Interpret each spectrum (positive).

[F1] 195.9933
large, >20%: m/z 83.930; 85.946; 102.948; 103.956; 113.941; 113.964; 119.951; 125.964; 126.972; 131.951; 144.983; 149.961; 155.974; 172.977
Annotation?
Likely inorganic or metal-containing ion. Retention 63 s.

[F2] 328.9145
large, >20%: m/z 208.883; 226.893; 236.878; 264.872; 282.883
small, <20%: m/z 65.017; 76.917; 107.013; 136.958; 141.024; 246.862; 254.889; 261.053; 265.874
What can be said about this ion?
Likely inorganic or metal-containing ion. Retention 63 s.

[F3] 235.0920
large, >20%: m/z 56.050 [C3H6N+]; 102.055 [C4H8NO2+]; 113.964; 132.065 [C5H10NO3+]; 160.060 [C6H10NO4+]; 189.087 [C7H13N2O4+]; 193.930; 235.092 [C8H15N2O6+ precursor]
small, <20%: m/z 90.977; 131.974; 170.914; 188.925; 211.940; 217.081 [C8H13N2O5+]
What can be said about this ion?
[M+H]+ of C8H14N2O6; best candidate, uncertain: Ethylenediaminetriacetic acid, O=C(O)CNCCN(CC(=O)O)CC(=O)O. Class: Carboxylic acids and derivatives. This scan alone may not settle the call. Retention 64 s.
Chance of each structure for C8H14N2O6 [M+H]+: Ethylenediaminetriacetic acid, O=C(O)CNCCN(CC(=O)O)CC(=O)O 70% | not listed 30%

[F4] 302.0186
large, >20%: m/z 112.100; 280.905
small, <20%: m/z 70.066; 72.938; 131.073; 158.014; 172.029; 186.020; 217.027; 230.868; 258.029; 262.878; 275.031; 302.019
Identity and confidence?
Neutral losses: CO2 to 258.029. Retention 64 s.

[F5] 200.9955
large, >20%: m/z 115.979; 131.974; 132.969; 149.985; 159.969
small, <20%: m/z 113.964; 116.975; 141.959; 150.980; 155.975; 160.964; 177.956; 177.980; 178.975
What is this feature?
Likely inorganic or metal-containing ion. Retention 66 s.

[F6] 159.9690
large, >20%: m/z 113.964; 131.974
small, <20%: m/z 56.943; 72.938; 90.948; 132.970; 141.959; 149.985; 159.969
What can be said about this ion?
Likely inorganic or metal-containing ion. Retention 67 s.

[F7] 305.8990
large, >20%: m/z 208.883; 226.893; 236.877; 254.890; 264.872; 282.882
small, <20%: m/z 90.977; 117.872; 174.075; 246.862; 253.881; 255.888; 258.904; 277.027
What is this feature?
Likely inorganic or metal-containing ion. Retention 67 s.

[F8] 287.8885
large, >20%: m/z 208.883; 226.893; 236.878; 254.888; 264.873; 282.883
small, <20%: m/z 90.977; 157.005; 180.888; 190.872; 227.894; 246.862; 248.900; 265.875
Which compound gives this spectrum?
Likely inorganic or metal-containing ion. Retention 67 s.

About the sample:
Species: Homo sapiens
Instrument: Q Exactive
This injection: material: blood plasma
Project: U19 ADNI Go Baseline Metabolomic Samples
